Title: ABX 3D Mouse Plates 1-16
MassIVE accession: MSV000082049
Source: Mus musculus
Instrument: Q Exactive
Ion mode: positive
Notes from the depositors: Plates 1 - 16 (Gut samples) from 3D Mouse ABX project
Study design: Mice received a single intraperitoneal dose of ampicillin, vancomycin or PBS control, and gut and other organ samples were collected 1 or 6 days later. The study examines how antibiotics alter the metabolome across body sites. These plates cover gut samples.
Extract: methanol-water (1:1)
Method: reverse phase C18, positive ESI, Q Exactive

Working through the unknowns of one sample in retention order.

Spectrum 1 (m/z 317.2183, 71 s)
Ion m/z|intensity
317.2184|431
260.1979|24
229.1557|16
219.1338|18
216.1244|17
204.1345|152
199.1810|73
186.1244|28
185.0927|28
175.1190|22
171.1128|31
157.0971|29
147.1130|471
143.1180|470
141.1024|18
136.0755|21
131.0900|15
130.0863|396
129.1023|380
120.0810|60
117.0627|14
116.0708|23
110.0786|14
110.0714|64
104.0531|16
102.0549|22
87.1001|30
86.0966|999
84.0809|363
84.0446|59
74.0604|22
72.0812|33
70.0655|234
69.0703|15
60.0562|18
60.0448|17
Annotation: Tentatively isoleucylglycyllysine, CCC(C)C(N)C(=O)NCC(=O)NC(CCCCN)C(=O)O or a related isomer (C14H28N4O4, [M+H]+). Likely class: Polypeptides. (p = 0.51).
Peaks:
70.0655: C4H8N+
84.0446: C4H6NO+
84.0809: C5H10N+
86.0966: C5H12N+
110.0714: C5H8N3+
120.0810: C8H10N+
129.1023: C6H13N2O+
130.0863: C6H12NO2+
143.1180: C7H15N2O+
147.1130: C6H15N2O2+
199.1810: C11H23N2O+
204.1345: C8H18N3O3+
317.2184: C14H29N4O4+ precursor
Structure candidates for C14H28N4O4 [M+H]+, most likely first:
leucylglycyllysine, CC(C)CC(N)C(=O)NCC(=O)NC(CCCCN)C(=O)O (0.09)
isoleucylglycyllysine, CCC(C)C(N)C(=O)NCC(=O)NC(CCCCN)C(=O)O (0.07)
glycylisoleucyllysine, CCC(C)C(NC(=O)CN)C(=O)NC(CCCCN)C(=O)O (0.04)
not listed (0.80)

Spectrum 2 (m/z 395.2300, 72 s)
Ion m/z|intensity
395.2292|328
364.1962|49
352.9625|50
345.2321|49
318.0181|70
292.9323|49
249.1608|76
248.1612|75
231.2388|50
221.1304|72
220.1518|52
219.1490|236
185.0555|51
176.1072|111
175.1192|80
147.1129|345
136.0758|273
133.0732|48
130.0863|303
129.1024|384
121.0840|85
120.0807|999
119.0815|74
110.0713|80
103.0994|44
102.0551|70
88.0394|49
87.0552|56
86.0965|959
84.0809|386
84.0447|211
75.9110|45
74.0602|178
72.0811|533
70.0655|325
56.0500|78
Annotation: C19H31N4O5+; most likely C19H30N4O5 as [M+H]+. No structure assigned. Likely class: Polypeptides. (p = 0.88).
Peaks:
56.0500: C3H6N+
70.0655: C4H8N+
72.0811: C4H10N+
74.0602: C3H8NO+
84.0447: C4H6NO+
84.0809: C5H10N+
86.0965: C5H12N+
87.0552: C3H7N2O+
88.0394: C3H6NO2+
102.0551: C4H8NO2+
110.0713: C5H8N3+
119.0815: C4H11N2O2+
120.0807: C8H10N+
129.1024: C6H13N2O+
130.0863: C6H12NO2+
136.0758: C8H10NO+
147.1129: C6H15N2O2+
175.1192: C6H15N4O2+
176.1072: C11H14NO+
185.0555: C7H9N2O4+
219.1490: C13H19N2O+
248.1612: C10H22N3O4+
249.1608: C14H21N2O2+
395.2292: C19H31N4O5+ precursor
Structure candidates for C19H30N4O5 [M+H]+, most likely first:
FTK, CC(O)C(NC(=O)C(N)Cc1ccccc1)C(=O)NC(CCCCN)C(=O)O (0.11)
threonylphenylalanyllysine, CC(O)C(N)C(=O)NC(Cc1ccccc1)C(=O)NC(CCCCN)C(=O)O (0.05)
not listed (0.84)

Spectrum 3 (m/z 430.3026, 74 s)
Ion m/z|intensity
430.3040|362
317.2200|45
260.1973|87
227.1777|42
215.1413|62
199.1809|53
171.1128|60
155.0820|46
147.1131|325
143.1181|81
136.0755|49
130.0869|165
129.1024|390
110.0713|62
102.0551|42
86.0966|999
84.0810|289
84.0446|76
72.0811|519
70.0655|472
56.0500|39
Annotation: Tentatively CCC(C)C(N)C(=O)NC(C(=O)NC(C)C(=O)NC(CCCCN)C(=O)O)C(C)C or a related isomer (C20H39N5O5, [M+H]+). Likely class: Polypeptides. (p = 0.52).
Peaks:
70.0655: C4H8N+
72.0811: C4H10N+
84.0446: C4H6NO+
84.0810: C5H10N+
86.0966: C5H12N+
102.0551: C4H8NO2+
110.0713: C5H8N3+
129.1024: C6H13N2O+
130.0869: C6H12NO2+
136.0755: C8H10NO+
143.1181: C7H15N2O+
147.1131: C6H15N2O2+
155.0820: C7H11N2O2+
171.1128: C8H15N2O2+
199.1809: C11H23N2O+
260.1973: C12H26N3O3+
430.3040: C20H40N5O5+ precursor

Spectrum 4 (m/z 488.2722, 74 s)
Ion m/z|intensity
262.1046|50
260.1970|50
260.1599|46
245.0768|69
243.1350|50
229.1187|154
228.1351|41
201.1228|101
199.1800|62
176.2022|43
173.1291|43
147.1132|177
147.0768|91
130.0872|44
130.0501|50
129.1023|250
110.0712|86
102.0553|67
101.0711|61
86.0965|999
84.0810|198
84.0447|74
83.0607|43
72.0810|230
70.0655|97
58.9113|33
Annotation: Best ion formula, uncertain: C21H38N5O8+. (p = 0.68).
Peaks:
70.0655: C4H8N+
72.0810: C4H10N+
83.0607: C4H7N2+
84.0447: C4H6NO+
84.0810: C5H10N+
86.0965: C5H12N+
101.0711: C4H9N2O+
102.0553: C4H8NO2+
110.0712: C5H8N3+
129.1023: C6H13N2O+
130.0501: C5H8NO3+
130.0872: C6H12NO2+
147.0768: C5H11N2O3+
147.1132: C6H15N2O2+
173.1291: C8H17N2O2+
199.1800: C11H23N2O+
201.1228: C9H17N2O3+
228.1351: C10H18N3O3+
229.1187: C10H17N2O4+
243.1350: C11H19N2O4+
245.0768: C9H13N2O6+
260.1599: C11H22N3O4+
260.1970: C12H26N3O3+
262.1046: C9H16N3O6+

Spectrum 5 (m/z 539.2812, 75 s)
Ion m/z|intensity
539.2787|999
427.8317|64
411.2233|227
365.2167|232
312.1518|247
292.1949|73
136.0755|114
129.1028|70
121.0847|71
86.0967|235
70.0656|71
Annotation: C22H40N6NaO8+; most likely C22H40N6O8 as [M+Na]+. No structure assigned. A better scan would help confirm this. (p = 0.75).
Peaks:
70.0656: C4H8N+
86.0967: C5H12N+
129.1028: C6H13N2O+
136.0755: C8H10NO+
292.1949: C20H24N2+•
312.1518: C9H22N5O7+
539.2787: C22H40N6NaO8+ precursor

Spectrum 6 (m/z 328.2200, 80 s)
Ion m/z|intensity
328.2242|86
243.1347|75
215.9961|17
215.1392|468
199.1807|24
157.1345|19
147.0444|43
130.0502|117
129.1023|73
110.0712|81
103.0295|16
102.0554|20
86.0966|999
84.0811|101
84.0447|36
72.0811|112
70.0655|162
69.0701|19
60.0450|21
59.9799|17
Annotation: Small ions: 129.1023 C6H13N2O+, 110.0712 C5H8N3+, 86.0966 C5H12N+, 84.0811 C5H10N+, 72.0811 C4H10N+, 70.0655 C4H8N+. Possible markers: 86.0966 (leucine or isoleucine immonium), 70.0655 (proline immonium).

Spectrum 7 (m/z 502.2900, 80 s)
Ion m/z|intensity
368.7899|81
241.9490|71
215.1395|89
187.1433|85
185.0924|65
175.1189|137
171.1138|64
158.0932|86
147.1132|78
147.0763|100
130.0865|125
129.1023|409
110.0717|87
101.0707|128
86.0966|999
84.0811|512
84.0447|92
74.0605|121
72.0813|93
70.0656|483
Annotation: Small ions: 147.1132 C6H15N2O2+, 147.0763 C5H11N2O3+, 130.0865 C6H12NO2+, 129.1023 C6H13N2O+, 110.0717 C5H8N3+, 101.0707 C4H9N2O+, 86.0966 C5H12N+, 84.0811 C5H10N+, 84.0447 C4H6NO+, 74.0605 C3H8NO+, 72.0813 C4H10N+, 70.0656 C4H8N+. Possible markers: 86.0966 (leucine or isoleucine immonium), 84.0811 (lysine or pipecolate immonium), 70.0656 (proline immonium).

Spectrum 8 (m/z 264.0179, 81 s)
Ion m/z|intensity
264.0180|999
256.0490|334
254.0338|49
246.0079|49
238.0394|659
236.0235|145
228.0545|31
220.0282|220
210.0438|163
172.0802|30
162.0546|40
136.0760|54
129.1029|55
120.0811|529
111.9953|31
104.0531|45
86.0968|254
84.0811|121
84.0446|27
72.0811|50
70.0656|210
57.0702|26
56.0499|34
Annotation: Mass differences fit CO to 236.0235, CO2 to 220.0282. Small ions: 70.0656 C4H8N+, 56.0499 C3H6N+. Possible markers: 70.0656 (proline immonium).

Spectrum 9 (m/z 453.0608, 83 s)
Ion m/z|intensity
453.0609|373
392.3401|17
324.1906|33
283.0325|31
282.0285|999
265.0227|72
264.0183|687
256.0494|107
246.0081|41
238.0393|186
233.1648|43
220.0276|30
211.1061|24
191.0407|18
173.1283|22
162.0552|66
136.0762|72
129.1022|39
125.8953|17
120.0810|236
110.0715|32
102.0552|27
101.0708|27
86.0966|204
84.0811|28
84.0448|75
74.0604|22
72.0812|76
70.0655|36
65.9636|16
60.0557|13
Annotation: Ranked ion formulas (unconfirmed): C18H17N2O10S+ 0.13. Small ions: 136.0762 C8H10NO+, 120.0810 C8H10N+, 86.0966 C5H12N+, 84.0448 C4H6NO+, 72.0812 C4H10N+. Possible markers: 120.0810 (phenylalanine immonium), 86.0966 (leucine or isoleucine immonium).

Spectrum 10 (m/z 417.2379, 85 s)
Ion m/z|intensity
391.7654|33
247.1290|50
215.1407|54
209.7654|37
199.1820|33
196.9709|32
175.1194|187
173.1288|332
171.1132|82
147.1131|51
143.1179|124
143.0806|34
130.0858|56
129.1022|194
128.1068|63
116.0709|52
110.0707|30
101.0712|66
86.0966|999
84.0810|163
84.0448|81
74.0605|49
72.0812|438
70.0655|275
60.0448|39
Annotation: Ranked ion formulas (unconfirmed): C23H33N2O5+ 0.32. Small ions: 173.1288 C8H17N2O2+, 171.1132 C8H15N2O2+, 147.1131 C6H15N2O2+, 143.1179 C7H15N2O+, 129.1022 C6H13N2O+, 116.0709 C5H10NO2+, 101.0712 C4H9N2O+, 86.0966 C5H12N+, 84.0810 C5H10N+, 84.0448 C4H6NO+, 72.0812 C4H10N+, 70.0655 C4H8N+. Possible markers: 86.0966 (leucine or isoleucine immonium), 84.0810 (lysine or pipecolate immonium), 70.0655 (proline immonium).

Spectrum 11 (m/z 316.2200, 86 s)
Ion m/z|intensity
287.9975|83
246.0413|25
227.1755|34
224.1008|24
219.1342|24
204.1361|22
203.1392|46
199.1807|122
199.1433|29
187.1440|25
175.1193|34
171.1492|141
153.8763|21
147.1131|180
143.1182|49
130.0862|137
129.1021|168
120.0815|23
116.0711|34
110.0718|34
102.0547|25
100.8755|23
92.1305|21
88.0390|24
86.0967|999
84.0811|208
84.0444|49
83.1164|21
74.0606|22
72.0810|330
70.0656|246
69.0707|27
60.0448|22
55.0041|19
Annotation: Small ions: 147.1131 C6H15N2O2+, 86.0967 C5H12N+, 84.0811 C5H10N+, 72.0810 C4H10N+, 70.0656 C4H8N+. Possible markers: 86.0967 (leucine or isoleucine immonium), 84.0811 (lysine or pipecolate immonium), 70.0656 (proline immonium).

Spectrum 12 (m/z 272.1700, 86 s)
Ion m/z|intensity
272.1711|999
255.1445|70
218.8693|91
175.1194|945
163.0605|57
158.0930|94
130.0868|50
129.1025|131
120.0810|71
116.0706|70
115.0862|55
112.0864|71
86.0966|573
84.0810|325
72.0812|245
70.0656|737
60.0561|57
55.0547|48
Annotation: Small ions: 130.0868 C6H12NO2+, 129.1025 C6H13N2O+, 115.0862 C5H11N2O+, 86.0966 C5H12N+, 84.0810 C5H10N+, 72.0812 C4H10N+, 70.0656 C4H8N+, 55.0547 C4H7+. Possible markers: 86.0966 (leucine or isoleucine immonium), 84.0810 (lysine or pipecolate immonium), 70.0656 (proline immonium).

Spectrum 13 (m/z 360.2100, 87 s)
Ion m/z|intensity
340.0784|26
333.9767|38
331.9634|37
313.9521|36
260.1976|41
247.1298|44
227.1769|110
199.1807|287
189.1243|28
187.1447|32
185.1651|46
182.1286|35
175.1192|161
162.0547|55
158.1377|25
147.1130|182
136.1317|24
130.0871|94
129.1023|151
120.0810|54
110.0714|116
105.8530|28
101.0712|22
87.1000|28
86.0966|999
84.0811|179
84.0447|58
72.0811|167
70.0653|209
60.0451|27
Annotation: Small ions: 147.1130 C6H15N2O2+, 130.0871 C6H12NO2+, 129.1023 C6H13N2O+, 120.0810 C8H10N+, 110.0714 C5H8N3+, 86.0966 C5H12N+, 84.0811 C5H10N+, 84.0447 C4H6NO+, 72.0811 C4H10N+, 70.0653 C4H8N+. Possible markers: 86.0966 (leucine or isoleucine immonium), 84.0811 (lysine or pipecolate immonium), 70.0653 (proline immonium).

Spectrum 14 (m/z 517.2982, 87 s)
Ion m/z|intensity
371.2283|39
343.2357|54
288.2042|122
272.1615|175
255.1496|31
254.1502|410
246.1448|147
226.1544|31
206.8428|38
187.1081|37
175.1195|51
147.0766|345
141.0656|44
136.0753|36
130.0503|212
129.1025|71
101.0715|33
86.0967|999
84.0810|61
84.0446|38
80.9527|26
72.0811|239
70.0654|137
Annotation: Best ion formula, uncertain: C22H41N6O8+. Likely class: Carboxylic acids and derivatives. (p = 0.73).
Peaks:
70.0654: C4H8N+
72.0811: C4H10N+
84.0810: C5H10N+
86.0967: C5H12N+
129.1025: C6H13N2O+
130.0503: C5H8NO3+
141.0656: C6H9N2O2+
147.0766: C5H11N2O3+
175.1195: C6H15N4O2+
246.1448: C10H20N3O4+
254.1502: C12H20N3O3+
272.1615: C12H22N3O4+
288.2042: C12H26N5O3+

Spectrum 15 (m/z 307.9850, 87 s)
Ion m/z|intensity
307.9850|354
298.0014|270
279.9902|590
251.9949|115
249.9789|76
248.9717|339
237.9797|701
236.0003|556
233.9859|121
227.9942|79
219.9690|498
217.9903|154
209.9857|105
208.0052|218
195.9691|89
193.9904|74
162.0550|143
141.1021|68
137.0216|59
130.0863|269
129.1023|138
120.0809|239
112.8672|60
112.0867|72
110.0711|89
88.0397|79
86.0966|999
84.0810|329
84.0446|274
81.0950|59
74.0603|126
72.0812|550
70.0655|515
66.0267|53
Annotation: Probably not a sample metabolite as such: iron adduct ion, FeC11H10NO6+. (p = 0.86)

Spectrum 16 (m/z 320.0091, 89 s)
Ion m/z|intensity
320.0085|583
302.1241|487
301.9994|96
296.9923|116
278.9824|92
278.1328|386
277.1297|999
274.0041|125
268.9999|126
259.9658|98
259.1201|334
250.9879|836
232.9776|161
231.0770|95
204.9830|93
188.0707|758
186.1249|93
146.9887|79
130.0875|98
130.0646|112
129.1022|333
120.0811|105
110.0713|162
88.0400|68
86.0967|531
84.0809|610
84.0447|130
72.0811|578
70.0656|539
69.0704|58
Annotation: Mass differences fit CH2O2 to 274.0041. Small ions: 110.0713 C5H8N3+, 88.0400 C3H6NO2+, 86.0967 C5H12N+, 84.0809 C5H10N+, 84.0447 C4H6NO+, 72.0811 C4H10N+, 70.0656 C4H8N+, 69.0704 C5H9+. Possible markers: 110.0713 (histidine immonium), 86.0967 (leucine or isoleucine immonium), 84.0809 (lysine or pipecolate immonium).
